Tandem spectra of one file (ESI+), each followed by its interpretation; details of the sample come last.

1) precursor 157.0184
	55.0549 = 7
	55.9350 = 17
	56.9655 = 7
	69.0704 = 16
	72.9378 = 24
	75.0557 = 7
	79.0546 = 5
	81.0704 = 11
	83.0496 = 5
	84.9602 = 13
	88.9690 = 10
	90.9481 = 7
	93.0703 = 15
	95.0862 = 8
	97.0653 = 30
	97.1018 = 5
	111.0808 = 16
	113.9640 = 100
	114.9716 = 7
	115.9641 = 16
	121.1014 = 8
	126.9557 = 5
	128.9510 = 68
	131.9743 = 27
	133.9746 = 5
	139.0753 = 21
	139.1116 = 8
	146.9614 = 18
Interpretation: Likely iron adduct ion: FeC5H11NO+. Confidence 0.97. Retention 254 s.

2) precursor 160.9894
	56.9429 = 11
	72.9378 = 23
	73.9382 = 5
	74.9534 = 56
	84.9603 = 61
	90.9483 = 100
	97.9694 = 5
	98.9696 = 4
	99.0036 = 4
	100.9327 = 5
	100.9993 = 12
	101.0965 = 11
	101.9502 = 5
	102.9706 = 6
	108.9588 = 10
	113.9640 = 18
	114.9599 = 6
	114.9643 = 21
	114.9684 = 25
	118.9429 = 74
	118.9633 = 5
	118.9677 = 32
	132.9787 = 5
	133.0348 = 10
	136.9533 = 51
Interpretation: Reads as inorganic or metal-containing ion. Confidence 0.80. Retention 255 s.

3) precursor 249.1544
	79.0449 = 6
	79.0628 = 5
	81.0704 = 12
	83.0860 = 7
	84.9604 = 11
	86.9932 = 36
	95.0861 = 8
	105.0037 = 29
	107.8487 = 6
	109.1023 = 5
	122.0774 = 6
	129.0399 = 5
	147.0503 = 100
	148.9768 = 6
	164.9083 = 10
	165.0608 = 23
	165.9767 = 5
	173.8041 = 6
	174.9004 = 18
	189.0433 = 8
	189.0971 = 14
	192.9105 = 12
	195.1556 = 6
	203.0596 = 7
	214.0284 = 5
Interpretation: By mass alone: 83.0860 C6H11+. Retention 258 s.

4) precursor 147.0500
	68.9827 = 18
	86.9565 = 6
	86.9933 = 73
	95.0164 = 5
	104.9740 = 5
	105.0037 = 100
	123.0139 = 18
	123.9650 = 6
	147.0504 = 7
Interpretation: Likely magnesium adduct ion: MgC4H11O4+. Confidence 0.79. Retention 260 s.

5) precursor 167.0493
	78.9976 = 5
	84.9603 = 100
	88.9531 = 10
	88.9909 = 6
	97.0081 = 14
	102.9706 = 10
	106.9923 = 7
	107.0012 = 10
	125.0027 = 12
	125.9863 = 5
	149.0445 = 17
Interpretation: Likely calcium adduct ion: CaC6H11N2O+. Confidence 0.64. Retention 260 s.

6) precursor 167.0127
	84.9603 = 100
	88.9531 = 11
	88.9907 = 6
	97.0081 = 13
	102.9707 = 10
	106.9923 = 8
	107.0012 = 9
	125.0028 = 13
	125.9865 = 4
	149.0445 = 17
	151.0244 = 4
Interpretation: Likely calcium adduct ion: CaC5H7N2O2+. Confidence 0.51. Retention 265 s.

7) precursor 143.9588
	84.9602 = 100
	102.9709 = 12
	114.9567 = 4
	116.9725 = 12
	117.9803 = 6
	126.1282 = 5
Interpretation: Reads as inorganic or metal-containing ion. Confidence 0.80. Retention 269 s.

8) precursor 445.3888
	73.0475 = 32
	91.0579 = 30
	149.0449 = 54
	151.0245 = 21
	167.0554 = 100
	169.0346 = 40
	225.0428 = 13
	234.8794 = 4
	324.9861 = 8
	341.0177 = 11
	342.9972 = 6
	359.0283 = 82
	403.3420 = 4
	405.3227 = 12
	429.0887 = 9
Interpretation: Reads as siloxane background ion. Confidence 0.95. Retention 272 s.

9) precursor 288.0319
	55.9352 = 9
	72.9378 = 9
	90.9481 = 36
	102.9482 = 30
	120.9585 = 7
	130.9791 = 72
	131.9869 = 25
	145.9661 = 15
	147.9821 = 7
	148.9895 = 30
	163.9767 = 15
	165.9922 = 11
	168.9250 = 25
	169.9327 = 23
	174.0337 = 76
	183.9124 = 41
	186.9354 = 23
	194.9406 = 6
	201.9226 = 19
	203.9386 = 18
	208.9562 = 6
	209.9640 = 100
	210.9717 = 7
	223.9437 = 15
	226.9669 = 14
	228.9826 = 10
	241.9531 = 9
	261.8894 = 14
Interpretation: Reads as inorganic or metal-containing ion. Confidence 0.80. Retention 280 s.

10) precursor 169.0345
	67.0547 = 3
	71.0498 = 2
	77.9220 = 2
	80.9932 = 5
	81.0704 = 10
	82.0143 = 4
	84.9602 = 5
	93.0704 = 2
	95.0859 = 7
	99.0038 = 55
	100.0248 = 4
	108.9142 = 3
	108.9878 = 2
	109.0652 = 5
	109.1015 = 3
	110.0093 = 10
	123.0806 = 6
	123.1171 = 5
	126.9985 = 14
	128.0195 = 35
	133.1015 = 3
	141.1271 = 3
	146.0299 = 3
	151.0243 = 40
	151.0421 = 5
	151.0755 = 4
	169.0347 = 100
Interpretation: Precursor loses H2O to 151.0243. Retention 298 s.

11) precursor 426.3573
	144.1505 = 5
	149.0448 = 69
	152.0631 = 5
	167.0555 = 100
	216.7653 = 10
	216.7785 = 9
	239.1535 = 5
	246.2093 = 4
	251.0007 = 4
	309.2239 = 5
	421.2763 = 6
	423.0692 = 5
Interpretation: Reads as siloxane background ion. Confidence 0.95. Retention 301 s.

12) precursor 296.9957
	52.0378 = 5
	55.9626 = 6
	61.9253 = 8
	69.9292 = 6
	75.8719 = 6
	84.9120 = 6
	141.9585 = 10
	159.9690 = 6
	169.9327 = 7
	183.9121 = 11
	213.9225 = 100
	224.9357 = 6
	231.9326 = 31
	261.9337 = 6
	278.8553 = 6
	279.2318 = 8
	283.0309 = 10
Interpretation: Reads as inorganic or metal-containing ion. Confidence 0.80. Retention 304 s.

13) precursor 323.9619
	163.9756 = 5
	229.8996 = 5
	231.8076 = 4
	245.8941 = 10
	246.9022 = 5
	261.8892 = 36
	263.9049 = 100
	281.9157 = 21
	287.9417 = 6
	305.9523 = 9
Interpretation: Reads as inorganic or metal-containing ion. Confidence 0.65. Retention 305 s.

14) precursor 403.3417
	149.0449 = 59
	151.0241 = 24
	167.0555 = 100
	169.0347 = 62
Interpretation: Reads as siloxane background ion. Confidence 0.95. Retention 309 s.

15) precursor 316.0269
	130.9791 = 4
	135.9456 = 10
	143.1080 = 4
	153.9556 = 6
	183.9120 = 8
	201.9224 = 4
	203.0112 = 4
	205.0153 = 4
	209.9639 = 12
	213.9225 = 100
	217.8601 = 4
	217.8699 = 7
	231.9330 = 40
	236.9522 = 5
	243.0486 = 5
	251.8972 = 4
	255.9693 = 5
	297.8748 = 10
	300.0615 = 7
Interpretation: Reads as inorganic or metal-containing ion. Confidence 0.80. Retention 316 s.

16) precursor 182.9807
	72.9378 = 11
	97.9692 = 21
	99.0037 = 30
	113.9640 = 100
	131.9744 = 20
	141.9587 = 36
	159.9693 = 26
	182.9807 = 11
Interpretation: Reads as inorganic or metal-containing ion. Confidence 0.80. Retention 318 s.

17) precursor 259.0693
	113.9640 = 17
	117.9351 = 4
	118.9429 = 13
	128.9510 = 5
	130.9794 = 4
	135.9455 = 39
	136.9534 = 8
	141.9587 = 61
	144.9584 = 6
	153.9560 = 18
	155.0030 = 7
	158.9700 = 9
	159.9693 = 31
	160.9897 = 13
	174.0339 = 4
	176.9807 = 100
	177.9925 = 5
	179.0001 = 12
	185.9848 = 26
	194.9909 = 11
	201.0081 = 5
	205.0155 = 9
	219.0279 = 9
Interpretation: Reads as metal adduct ion. Confidence 0.55. Retention 324 s.

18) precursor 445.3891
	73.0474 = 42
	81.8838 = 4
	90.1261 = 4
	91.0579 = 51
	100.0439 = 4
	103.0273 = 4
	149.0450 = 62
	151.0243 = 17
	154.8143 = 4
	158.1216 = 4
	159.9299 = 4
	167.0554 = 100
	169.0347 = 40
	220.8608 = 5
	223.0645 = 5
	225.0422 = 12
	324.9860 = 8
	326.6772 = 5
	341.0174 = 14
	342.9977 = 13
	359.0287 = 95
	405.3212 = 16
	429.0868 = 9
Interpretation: Reads as siloxane background ion. Confidence 0.95. Retention 324 s.

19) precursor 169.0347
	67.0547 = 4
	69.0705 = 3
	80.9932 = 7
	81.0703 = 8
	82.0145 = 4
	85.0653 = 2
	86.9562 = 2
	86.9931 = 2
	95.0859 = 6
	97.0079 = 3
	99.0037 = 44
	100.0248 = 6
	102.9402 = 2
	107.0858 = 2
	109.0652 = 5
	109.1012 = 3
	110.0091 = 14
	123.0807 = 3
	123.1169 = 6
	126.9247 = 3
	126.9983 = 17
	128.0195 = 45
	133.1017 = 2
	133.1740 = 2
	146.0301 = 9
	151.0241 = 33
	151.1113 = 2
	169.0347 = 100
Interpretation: Precursor loses H2O to 151.0241. Retention 324 s.

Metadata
Mass spectrometer: Q Exactive
Run type: blank
Method: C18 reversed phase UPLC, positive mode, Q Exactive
Data set: Massive Cotton pos gutcontent faeces
